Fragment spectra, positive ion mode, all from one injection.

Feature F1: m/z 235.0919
235.092 100 C8H15N2O6+ precursor
102.055 94 C4H8NO2+ from *CCNCC(=O)O
160.060 82 C6H10NO4+ from *CCN(CC(=O)O)CC(=O)O
189.087 41 C7H13N2O4+ loss of CH2O2
217.082 32 C8H13N2O5+ loss of H2O
132.065 22 C5H10NO3+
143.081 4
171.076 3
134.044 3
199.071 2
-> Likely Ethylenediaminetriacetic acid, O=C(O)CNCCN(CC(=O)O)CC(=O)O (C8H14N2O6, [M+H]+). Estimated probability 0.70. Observed at 2.3 min.
Chance of each structure for C8H14N2O6 [M+H]+: Ethylenediaminetriacetic acid, O=C(O)CNCCN(CC(=O)O)CC(=O)O: 0.70 | other: 0.30

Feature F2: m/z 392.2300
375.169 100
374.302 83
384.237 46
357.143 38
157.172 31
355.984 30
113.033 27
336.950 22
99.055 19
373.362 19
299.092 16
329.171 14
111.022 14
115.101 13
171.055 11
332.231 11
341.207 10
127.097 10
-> By mass alone: 99.055 C4H7N2O+. Observed at 2.4 min.

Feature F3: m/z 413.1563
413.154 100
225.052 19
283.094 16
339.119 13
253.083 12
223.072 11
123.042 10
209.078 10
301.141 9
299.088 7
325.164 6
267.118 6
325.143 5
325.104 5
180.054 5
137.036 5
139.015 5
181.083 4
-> Formula candidates: C21H26NaO7+ 0.09. Observed at 2.9 min.

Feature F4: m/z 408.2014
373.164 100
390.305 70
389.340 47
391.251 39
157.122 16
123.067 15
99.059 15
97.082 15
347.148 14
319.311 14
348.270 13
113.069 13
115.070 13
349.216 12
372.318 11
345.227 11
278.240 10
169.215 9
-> Losses from the precursor: H2O + NH3 to 373.164. By mass alone: 157.122 C9H17O2+. Observed at 3.5 min.

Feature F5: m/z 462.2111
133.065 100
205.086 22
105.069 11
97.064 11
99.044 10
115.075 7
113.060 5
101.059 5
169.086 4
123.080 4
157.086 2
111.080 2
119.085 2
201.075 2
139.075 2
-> Formula candidates: C24H32NO8+ 0.84. Assuming C24H32NO8+: assigned ions: 205.086 C12H13O3+, 169.086 C9H13O3+, 133.065 C9H9O+, 115.075 C6H11O2+, 113.060 C6H9O2+, 105.069 C8H9+, 101.059 C5H9O2+, 99.044 C5H7O2+, 97.064 C6H9O+. Observed at 4.1 min.

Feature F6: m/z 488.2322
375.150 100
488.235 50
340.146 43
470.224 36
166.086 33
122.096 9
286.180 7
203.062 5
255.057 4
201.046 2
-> Formula candidates: C30H35NO3P+ 0.77. Top candidate: [M+H]+ of C30H34NO3P. By mass alone: 166.086 C9H12NO2+, 122.096 C8H12N+. Observed at 4.5 min.

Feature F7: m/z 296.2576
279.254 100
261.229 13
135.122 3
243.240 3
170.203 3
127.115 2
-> Best ion formula, uncertain: C18H34NO2+. A better scan would help confirm this. Estimated probability 0.89. Observed at 5.8 min.

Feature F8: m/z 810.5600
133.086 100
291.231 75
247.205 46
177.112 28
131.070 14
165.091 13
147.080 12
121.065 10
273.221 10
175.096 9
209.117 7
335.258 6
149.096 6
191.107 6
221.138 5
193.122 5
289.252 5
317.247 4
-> By mass alone: 165.091 C10H13O2+, 149.096 C10H13O+, 133.086 C6H13O3+, 131.070 C6H11O3+, 121.065 C8H9O+. Observed at 6.2 min.

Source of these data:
Organism: Homo sapiens
MS platform: LTQ Velos ETD
Method: LC-MS/MS lipidomics positive mode
Clinical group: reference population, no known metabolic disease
Material: blood plasma
Study: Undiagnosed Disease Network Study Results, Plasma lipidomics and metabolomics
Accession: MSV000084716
